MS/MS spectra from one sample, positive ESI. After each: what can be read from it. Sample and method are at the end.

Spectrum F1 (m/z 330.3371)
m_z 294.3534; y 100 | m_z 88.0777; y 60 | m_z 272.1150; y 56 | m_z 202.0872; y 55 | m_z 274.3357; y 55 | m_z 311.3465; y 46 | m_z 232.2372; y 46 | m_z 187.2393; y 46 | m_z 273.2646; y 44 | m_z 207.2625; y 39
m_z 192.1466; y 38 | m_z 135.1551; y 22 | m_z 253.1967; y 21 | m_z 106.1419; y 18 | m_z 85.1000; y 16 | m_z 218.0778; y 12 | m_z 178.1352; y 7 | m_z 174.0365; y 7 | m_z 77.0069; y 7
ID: Tentative composition C20H44NO2+. Some main peaks are unassigned, so the spectrum may be mixed. Retention time: 29.5 min.

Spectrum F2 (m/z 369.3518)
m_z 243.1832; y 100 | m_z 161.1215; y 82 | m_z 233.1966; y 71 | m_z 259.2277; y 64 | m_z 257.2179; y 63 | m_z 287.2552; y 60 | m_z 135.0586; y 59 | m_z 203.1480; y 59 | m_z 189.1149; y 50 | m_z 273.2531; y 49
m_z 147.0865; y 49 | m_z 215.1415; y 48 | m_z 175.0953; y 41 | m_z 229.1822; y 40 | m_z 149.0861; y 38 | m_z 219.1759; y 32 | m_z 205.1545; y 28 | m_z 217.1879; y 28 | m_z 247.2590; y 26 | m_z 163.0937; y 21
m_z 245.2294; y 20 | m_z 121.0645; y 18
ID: Tentative composition C27H45+. A better scan would help confirm this. Some main peaks are unassigned, so the spectrum may be mixed. Retention time: 29.1 min.

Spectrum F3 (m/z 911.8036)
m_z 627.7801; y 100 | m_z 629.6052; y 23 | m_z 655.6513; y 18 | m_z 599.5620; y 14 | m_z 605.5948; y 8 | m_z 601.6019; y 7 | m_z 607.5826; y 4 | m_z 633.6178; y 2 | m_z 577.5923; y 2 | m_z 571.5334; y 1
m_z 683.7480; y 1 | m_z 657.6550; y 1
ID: The ion is C57H108NaO6+. A better scan would help confirm this. Retention time: 29.1 min.

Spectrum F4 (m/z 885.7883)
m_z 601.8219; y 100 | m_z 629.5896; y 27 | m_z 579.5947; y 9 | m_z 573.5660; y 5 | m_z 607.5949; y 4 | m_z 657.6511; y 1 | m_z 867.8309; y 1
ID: The ion is C55H106NaO6+. A better scan would help confirm this. Some main peaks are unassigned, so the spectrum may be mixed. Retention time: 29.2 min.

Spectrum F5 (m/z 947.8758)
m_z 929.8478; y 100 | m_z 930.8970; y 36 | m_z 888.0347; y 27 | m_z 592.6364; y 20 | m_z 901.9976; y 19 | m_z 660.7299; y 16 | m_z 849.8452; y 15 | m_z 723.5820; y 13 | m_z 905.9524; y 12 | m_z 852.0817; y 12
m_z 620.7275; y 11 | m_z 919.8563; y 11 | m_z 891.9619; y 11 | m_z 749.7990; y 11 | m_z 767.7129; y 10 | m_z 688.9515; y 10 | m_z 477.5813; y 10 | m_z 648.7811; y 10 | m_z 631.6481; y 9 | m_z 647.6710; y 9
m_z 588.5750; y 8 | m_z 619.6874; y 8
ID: Tentative composition C59H115N2O6+. Another ion of the same compound would help confirm this. Retention time: 29.2 min.

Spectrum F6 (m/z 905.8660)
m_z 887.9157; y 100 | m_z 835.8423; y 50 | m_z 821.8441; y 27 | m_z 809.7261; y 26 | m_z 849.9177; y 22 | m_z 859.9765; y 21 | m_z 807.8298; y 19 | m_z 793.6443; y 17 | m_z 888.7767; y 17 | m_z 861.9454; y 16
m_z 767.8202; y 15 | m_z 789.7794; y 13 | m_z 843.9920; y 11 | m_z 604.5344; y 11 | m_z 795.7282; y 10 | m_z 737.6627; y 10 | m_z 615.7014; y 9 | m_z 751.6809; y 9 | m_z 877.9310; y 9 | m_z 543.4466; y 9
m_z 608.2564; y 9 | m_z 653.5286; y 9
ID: Tentative composition C57H113N2O5+. Another ion of the same compound would help confirm this. Retention time: 29.5 min.

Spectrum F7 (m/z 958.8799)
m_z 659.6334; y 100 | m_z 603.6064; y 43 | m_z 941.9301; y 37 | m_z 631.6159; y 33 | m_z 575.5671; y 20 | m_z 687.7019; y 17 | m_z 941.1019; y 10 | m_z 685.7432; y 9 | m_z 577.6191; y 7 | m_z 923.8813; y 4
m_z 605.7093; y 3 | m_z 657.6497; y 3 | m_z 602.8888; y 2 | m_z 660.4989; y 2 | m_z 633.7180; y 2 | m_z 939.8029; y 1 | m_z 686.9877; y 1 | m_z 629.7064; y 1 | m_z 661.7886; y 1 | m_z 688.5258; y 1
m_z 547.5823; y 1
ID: Ion C61H116NO6+, likely [M+NH4]+ of C61H112O6; structure open. Likely class: Glycerolipids. Estimated probability 0.89. Retention time: 29.1 min.
Fragment ions: 687.7019 C47H91O2+; 659.6334 C44H83O3+; 603.6064 C41H79O2+

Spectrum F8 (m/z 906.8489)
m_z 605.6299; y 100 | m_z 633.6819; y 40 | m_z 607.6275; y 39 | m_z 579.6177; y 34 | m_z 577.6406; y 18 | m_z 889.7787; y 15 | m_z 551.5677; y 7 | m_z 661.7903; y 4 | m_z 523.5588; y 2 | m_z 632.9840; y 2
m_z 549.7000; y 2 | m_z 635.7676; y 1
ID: The ion is C57H112NO6+. A better scan would help confirm this. Retention time: 29.1 min.

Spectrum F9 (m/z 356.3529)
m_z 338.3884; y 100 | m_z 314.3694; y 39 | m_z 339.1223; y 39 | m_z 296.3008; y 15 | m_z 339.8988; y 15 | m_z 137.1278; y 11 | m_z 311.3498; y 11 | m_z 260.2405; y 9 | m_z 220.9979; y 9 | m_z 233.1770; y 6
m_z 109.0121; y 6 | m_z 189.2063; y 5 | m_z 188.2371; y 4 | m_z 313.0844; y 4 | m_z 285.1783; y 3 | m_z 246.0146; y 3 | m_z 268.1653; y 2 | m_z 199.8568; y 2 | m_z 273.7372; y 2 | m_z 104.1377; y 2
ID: Tentative composition C22H46NO2+. Some main peaks are unassigned, so the spectrum may be mixed. Retention time: 29.4 min.

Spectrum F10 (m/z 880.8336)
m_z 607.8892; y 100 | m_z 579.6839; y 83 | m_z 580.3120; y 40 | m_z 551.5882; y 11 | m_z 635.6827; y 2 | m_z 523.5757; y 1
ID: Tentative composition C55H110NO6+. Some main peaks are unassigned, so the spectrum may be mixed. Retention time: 29.1 min.

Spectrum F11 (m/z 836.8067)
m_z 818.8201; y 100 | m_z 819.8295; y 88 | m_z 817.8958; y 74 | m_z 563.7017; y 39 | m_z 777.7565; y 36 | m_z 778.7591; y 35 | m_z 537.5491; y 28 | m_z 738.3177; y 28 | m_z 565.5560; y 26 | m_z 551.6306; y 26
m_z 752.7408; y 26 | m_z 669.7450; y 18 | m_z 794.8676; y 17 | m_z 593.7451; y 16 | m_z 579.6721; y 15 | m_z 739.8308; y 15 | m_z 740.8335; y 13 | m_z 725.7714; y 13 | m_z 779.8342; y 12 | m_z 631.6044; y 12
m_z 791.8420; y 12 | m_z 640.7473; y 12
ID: Tentative composition C53H106NO5+. A better scan would help confirm this. Retention time: 29.3 min.

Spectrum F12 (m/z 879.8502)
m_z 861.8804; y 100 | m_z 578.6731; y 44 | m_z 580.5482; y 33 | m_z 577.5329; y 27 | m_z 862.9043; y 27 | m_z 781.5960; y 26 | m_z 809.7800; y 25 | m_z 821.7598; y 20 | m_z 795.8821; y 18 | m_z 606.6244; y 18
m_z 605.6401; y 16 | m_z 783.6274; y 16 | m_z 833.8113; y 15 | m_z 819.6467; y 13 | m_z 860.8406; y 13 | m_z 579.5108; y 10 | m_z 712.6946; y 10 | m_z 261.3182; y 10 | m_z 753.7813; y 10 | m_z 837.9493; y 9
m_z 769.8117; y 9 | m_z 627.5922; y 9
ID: Tentative composition C55H111N2O5+. Another ion of the same compound would help confirm this. Retention time: 29.5 min.

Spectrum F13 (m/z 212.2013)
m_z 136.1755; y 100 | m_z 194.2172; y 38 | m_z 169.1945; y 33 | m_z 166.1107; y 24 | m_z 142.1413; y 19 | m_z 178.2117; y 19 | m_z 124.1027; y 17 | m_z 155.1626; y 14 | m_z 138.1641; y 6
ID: Tentative composition C13H26NO+. Some main peaks are unassigned, so the spectrum may be mixed. Retention time: 29.2 min.

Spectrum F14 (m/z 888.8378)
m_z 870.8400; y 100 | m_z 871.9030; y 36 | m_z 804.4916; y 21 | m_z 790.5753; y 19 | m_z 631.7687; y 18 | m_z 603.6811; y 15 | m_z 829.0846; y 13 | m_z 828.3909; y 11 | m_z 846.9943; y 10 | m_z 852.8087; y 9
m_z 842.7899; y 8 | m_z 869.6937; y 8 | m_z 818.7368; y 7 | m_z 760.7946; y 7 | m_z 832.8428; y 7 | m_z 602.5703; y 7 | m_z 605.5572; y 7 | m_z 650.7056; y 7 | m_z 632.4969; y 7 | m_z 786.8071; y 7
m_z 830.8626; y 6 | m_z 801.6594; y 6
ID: Tentative composition C57H110NO5+. Retention time: 29.3 min.

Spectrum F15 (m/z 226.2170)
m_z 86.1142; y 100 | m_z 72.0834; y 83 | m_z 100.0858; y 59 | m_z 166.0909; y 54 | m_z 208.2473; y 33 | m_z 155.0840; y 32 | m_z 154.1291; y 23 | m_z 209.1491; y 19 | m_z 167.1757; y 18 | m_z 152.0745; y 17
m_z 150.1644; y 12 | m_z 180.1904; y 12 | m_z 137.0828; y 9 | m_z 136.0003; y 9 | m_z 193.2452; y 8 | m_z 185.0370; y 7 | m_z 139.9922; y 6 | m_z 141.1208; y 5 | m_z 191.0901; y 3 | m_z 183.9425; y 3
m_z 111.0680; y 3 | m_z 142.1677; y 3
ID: Tentative composition C14H28NO+. A better scan would help confirm this. Some main peaks are unassigned, so the spectrum may be mixed. Retention time: 29.2 min.

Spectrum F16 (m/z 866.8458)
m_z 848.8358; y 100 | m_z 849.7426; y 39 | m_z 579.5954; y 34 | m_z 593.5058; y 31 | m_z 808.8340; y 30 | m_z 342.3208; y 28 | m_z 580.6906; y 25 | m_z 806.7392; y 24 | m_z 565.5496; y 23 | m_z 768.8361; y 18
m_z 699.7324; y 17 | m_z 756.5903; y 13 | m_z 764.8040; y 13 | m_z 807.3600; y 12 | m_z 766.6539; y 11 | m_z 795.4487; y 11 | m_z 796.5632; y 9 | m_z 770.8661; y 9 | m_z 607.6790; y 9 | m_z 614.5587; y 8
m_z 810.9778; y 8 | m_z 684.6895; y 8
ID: Tentative composition C55H110NO5+. What was isolated is the M+2 isotope of that ion. Retention time: 29.5 min.

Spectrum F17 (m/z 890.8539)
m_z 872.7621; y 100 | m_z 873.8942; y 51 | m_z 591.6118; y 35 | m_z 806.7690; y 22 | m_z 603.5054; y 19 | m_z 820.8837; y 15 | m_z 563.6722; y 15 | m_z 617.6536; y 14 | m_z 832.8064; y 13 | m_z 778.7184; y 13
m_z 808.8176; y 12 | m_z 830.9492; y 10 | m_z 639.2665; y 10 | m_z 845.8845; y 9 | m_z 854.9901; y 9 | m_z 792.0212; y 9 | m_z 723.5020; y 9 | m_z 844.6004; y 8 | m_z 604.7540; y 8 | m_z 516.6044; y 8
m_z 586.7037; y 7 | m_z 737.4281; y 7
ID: Tentative composition C57H112NO5+. A better scan would help confirm this. Retention time: 29.4 min.

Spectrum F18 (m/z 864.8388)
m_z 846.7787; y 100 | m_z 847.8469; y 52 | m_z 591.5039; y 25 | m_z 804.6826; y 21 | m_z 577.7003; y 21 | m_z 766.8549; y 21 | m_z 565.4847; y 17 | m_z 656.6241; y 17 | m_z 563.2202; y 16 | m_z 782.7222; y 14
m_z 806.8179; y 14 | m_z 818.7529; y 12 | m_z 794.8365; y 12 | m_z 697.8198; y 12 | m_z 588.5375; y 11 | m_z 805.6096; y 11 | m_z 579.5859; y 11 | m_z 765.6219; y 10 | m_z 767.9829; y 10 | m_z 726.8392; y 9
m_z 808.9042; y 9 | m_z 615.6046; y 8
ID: Tentative composition C55H110NO5+. A better scan would help confirm this. Retention time: 29.5 min.

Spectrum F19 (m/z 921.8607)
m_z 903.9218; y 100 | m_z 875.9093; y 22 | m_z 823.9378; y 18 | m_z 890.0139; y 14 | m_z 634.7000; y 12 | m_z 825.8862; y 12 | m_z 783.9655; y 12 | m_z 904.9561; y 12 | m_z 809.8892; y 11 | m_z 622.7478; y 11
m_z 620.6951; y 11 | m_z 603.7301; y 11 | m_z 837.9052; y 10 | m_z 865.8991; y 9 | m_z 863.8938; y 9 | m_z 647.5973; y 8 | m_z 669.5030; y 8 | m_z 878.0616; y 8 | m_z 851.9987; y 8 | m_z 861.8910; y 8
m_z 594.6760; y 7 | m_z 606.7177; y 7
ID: Tentative composition C57H113N2O6+. Another ion of the same compound would help confirm this. Retention time: 29.2 min.

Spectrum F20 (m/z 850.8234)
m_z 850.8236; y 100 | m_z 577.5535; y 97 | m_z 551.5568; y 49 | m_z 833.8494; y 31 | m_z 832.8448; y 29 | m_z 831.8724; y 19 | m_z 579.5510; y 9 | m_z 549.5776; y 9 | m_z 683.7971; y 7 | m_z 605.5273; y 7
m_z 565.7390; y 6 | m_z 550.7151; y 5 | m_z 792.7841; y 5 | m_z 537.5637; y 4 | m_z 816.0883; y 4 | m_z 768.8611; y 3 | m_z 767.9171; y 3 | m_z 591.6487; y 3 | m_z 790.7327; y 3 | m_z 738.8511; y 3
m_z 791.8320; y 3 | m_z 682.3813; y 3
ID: Tentative composition C54H108NO5+. Retention time: 29.2 min.

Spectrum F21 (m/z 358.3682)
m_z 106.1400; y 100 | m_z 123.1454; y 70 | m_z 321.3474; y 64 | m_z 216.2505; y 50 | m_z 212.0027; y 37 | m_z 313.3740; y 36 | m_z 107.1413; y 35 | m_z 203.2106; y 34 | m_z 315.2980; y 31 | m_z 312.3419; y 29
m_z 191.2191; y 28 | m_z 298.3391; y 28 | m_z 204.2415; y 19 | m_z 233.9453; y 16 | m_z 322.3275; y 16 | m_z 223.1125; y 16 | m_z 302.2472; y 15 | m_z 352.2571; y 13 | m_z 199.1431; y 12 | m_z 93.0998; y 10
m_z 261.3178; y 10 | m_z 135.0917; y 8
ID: Tentative composition C22H48NO2+. Retention time: 29.1 min.

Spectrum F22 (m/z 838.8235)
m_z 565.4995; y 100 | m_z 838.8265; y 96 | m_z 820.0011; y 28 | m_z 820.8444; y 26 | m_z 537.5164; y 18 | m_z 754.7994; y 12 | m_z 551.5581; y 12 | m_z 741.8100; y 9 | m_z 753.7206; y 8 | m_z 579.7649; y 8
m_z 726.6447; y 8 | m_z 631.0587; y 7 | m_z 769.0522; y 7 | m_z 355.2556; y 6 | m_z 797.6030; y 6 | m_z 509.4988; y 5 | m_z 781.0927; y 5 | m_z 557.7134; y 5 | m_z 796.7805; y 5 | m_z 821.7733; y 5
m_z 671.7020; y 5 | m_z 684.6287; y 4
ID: Tentative composition C53H108NO5+. A better scan would help confirm this. Retention time: 29.5 min.

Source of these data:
Species: Homo sapiens
Mass spectrometer: LTQ Orbitrap Velos
Time: 48 h
Material: cells
Treatment: viral protein NSP5 C145A mutant plasmid
Strain: HEK293T
Data set: A global lipid map reveals host dependency factors conserved across SARS-CoV-2 variants
